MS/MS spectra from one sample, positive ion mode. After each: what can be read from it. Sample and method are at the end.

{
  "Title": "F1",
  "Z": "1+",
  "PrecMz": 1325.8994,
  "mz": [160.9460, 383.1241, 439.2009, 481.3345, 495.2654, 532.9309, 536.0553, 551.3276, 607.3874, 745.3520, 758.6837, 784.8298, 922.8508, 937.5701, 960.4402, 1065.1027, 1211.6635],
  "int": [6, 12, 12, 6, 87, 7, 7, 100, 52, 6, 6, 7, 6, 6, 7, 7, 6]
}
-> The ion is C84H127O8P2+. Another ion of the same compound would help confirm this. Much of the strong signal is not assigned to this ion. RT 59.3 min.

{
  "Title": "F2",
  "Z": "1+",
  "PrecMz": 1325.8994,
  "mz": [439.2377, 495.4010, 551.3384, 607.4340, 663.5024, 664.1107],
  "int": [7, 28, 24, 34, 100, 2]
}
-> Ion formula probably C84H127O8P2+. Another ion of the same compound would help confirm this. Much of the strong signal is not assigned to this ion. RT 59.3 min.

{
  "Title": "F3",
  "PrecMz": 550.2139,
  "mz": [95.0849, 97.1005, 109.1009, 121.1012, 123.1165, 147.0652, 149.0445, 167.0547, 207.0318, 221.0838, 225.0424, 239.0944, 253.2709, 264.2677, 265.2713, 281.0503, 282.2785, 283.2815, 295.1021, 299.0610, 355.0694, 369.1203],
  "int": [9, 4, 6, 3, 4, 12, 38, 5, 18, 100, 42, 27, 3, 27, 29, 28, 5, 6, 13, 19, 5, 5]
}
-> Small ions: 109.1009 C8H13+, 95.0849 C7H11+. No confident formula. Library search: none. RT 59.3 min.

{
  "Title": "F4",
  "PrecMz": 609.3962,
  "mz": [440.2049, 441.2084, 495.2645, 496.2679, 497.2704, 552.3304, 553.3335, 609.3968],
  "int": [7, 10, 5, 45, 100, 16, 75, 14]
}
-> Ion formula probably C38H56O4P+. What was isolated is the M+2 isotope of that ion. RT 59.3 min.

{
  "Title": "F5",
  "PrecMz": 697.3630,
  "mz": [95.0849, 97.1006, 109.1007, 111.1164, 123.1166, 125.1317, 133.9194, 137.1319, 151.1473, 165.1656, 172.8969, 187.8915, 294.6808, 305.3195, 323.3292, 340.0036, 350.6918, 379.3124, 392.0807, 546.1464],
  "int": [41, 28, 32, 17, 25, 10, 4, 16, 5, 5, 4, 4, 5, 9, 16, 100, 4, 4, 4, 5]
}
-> Small ions: 137.1319 C10H17+, 125.1317 C9H17+, 123.1166 C9H15+, 111.1164 C8H15+, 109.1007 C8H13+, 97.1006 C7H13+, 95.0849 C7H11+. No confident formula. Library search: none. RT 59.7 min.

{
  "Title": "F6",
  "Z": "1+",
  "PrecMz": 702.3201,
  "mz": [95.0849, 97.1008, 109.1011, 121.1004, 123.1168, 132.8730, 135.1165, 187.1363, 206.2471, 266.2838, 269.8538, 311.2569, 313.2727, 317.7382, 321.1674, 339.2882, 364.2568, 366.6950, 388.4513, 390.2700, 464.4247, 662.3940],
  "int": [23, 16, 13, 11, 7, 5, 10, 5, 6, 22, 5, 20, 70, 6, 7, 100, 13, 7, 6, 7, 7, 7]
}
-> Small ions: 135.1165 C10H15+, 123.1168 C9H15+, 121.1004 C9H13+, 109.1011 C8H13+, 97.1008 C7H13+, 95.0849 C7H11+. Formula candidates: C35H48N3O12+ (score 0.13, explains 77%). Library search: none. RT 59.9 min.

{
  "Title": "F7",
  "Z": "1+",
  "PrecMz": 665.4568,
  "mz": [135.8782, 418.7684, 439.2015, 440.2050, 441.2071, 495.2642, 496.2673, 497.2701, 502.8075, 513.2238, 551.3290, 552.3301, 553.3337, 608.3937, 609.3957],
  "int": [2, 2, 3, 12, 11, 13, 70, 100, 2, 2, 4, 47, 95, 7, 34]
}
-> Ion formula probably C42H64O4P+. What was isolated is the M+2 isotope of that ion. RT 60.2 min.

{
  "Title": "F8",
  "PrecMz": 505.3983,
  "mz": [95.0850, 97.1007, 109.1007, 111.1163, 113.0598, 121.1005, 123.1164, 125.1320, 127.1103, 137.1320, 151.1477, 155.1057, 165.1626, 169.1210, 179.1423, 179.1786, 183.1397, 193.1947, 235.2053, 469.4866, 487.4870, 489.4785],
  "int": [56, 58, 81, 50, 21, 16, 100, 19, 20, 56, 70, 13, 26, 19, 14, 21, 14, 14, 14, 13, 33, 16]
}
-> Small ions: 165.1626 C12H21+, 151.1477 C11H19+, 137.1320 C10H17+, 125.1320 C9H17+, 123.1164 C9H15+, 121.1005 C9H13+, 113.0598 C6H9O2+, 111.1163 C8H15+, 109.1007 C8H13+, 97.1007 C7H13+, 95.0850 C7H11+. Formula candidates: C28H58O5P+ (score 0.10, explains 80%). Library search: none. RT 60.4 min.

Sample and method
Organism: Homo sapiens
MS platform: LTQ Orbitrap Velos
Treatment: icMERS-CoV infection
Method: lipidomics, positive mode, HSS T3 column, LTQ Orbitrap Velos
Extract: MPLEx chloroform phase (lipids)
Time: 24 h
Material: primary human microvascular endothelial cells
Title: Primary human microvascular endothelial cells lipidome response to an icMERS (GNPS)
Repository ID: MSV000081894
